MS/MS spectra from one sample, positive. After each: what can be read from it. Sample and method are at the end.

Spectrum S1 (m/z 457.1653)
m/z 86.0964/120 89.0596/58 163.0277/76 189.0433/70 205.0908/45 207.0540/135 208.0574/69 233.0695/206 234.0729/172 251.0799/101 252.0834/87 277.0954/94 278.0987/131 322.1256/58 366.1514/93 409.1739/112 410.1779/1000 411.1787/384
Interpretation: Small ions: 89.0596 C4H9O2+, 86.0964 C5H12N+. It comes off at 143 s.

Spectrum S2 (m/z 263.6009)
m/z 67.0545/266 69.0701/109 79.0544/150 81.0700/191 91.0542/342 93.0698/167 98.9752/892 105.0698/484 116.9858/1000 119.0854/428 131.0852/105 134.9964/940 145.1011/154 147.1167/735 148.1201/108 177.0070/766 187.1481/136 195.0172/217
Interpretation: No confident match or formula. It comes off at 307 s.

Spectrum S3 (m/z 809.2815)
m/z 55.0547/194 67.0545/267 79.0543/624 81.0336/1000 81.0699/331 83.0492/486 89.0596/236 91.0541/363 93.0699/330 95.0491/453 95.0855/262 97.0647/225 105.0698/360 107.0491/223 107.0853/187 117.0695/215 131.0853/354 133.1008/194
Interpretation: Small ions: 131.0853 C10H11+, 117.0695 C9H9+, 107.0853 C8H11+, 107.0491 C7H7O+, 105.0698 C8H9+, 97.0647 C6H9O+, 95.0855 C7H11+, 95.0491 C6H7O+, 93.0699 C7H9+, 91.0541 C7H7+, 89.0596 C4H9O2+, 83.0492 C5H7O+, 81.0699 C6H9+, 81.0336 C5H5O+, 79.0543 C6H7+, 67.0545 C5H7+, 55.0547 C4H7+. Often a marker: 91.0541 (benzyl or tropylium), 89.0596 (polyethylene glycol unit); isomers are possible. It comes off at 274 s.

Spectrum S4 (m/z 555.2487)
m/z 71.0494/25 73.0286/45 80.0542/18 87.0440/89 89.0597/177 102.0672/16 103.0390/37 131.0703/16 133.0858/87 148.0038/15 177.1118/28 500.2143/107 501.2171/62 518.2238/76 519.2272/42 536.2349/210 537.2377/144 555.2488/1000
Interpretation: Precursor loses H2O to 537.2377, 2 H2O to 519.2272, 3 H2O to 501.2171. Small ions: 131.0703 C6H11O3+, 103.0390 C4H7O3+, 89.0597 C4H9O2+, 87.0440 C4H7O2+, 73.0286 C3H5O2+, 71.0494 C4H7O+. Often a marker: 89.0597 (polyethylene glycol unit); isomers are possible. It comes off at 238 s.

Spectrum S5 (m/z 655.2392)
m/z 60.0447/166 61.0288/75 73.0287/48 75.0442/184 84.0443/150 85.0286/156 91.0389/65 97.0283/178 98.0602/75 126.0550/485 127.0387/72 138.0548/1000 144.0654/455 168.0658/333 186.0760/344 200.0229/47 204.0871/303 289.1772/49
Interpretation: Small ions: 168.0658 C8H10NO3+, 144.0654 C6H10NO3+, 138.0548 C7H8NO2+, 127.0387 C6H7O3+, 126.0550 C6H8NO2+, 98.0602 C5H8NO+, 97.0283 C5H5O2+, 91.0389 C3H7O3+, 85.0286 C4H5O2+, 84.0443 C4H6NO+, 75.0442 C3H7O2+, 61.0288 C2H5O2+, 60.0447 C2H6NO+. It comes off at 53 s.

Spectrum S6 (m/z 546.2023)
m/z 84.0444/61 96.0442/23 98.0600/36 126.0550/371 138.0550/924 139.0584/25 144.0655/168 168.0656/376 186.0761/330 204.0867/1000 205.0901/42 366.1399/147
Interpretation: [M+H]+ of C20H35NO16; a weak lead is beta-Galp-(1->4)-Glcp-(1->3)-GalpNAc, CC(=O)NC1C(O)OC(CO)C(O)C1OC1OC(CO)C(OC2OC(CO)C(O)C(O)C2O)C(O)C1O or something close to it. Class: Organooxygen compounds. It comes off at 16 s.
Assigned peaks: 366.1399 C14H24NO10+ loss of C6H12O6 | 204.0867 C8H14NO5+ | 186.0761 C8H12NO4+ | 168.0656 C8H10NO3+ | 144.0655 C6H10NO3+ | 138.0550 C7H8NO2+ | 126.0550 C6H8NO2+ | 84.0444 C4H6NO+

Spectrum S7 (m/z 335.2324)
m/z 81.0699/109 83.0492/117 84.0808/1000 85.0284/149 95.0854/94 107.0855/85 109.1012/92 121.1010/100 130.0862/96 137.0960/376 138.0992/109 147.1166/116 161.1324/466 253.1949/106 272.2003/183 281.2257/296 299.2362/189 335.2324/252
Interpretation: Ion formula probably C19H31N2O3+. It comes off at 257 s.
Assigned peaks: 335.2324 precursor | 272.2003 C18H26NO+ loss of CH5NO2 | 161.1324 C12H17+ loss of C7H14N2O3 | 147.1166 C11H15+ loss of C8H16N2O3 | 137.0960 C9H13O+ loss of C10H18N2O2 | 130.0862 C6H12NO2+ | 121.1010 C9H13+ | 109.1012 C8H13+ | 107.0855 C8H11+ | 95.0854 C7H11+ | 85.0284 C4H5O2+ | 84.0808 C5H10N+ | 83.0492 C5H7O+ | 81.0699 C6H9+

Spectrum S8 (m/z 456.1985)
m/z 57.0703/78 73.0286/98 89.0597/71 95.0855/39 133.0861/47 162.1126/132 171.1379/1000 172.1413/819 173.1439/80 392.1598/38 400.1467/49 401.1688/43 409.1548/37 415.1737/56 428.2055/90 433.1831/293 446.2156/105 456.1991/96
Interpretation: Small ions: 171.1379 C10H19O2+, 162.1126 C7H16NO3+, 89.0597 C4H9O2+, 73.0286 C3H5O2+, 57.0703 C4H9+. It comes off at 339 s.

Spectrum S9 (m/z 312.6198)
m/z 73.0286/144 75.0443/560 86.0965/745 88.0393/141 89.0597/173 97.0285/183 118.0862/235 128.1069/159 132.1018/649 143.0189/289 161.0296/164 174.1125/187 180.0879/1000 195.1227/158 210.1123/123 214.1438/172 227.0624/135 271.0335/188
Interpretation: Small ions: 97.0285 C5H5O2+, 89.0597 C4H9O2+, 88.0393 C3H6NO2+, 86.0965 C5H12N+, 75.0443 C3H7O2+, 73.0286 C3H5O2+. Often a marker: 89.0597 (polyethylene glycol unit), 86.0965 (leucine or isoleucine immonium); isomers are possible. It comes off at 25 s.

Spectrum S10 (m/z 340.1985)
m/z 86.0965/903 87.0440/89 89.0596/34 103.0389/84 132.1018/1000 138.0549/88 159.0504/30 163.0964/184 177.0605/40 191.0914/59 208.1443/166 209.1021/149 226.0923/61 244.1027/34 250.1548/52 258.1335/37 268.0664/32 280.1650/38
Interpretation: Small ions: 163.0964 C7H15O4+, 138.0549 C7H8NO2+, 132.1018 C6H14NO2+, 103.0389 C4H7O3+, 87.0440 C4H7O2+, 86.0965 C5H12N+. Often a marker: 86.0965 (leucine or isoleucine immonium); isomers are possible. It comes off at 25 s.

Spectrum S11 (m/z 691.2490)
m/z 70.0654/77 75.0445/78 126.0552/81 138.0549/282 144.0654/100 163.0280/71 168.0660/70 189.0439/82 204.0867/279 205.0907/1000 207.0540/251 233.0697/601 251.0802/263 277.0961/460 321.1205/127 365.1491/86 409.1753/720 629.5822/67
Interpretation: Small ions: 168.0660 C8H10NO3+, 144.0654 C6H10NO3+, 138.0549 C7H8NO2+, 126.0552 C6H8NO2+, 75.0445 C3H7O2+, 70.0654 C4H8N+. It comes off at 145 s.

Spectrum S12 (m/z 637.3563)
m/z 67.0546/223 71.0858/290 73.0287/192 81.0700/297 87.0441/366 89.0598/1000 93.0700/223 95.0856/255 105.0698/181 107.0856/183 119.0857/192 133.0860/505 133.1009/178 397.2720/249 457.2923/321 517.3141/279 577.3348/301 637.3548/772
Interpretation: Ranked ion formulas (unconfirmed): C34H53O11+, score 0.38. Precursor loses C2H4O2 to 577.3348, C6H12O6 to 457.2923. Small ions: 119.0857 C9H11+, 107.0856 C8H11+, 105.0698 C8H9+, 95.0856 C7H11+, 93.0700 C7H9+, 89.0598 C4H9O2+, 87.0441 C4H7O2+, 81.0700 C6H9+, 73.0287 C3H5O2+, 71.0858 C5H11+, 67.0546 C5H7+. Often a marker: 89.0598 (polyethylene glycol unit); isomers are possible. It comes off at 418 s.

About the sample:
Source: Homo sapiens
MS platform: Q Exactive
Study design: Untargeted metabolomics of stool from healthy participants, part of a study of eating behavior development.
Extract: ethanol-water (9:1)
Material: stool
Clinical group: healthy
Method: C18 RP-UHPLC, Q Exactive, positive mode
Data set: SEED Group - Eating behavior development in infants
Keywords: Metabolomics
Repository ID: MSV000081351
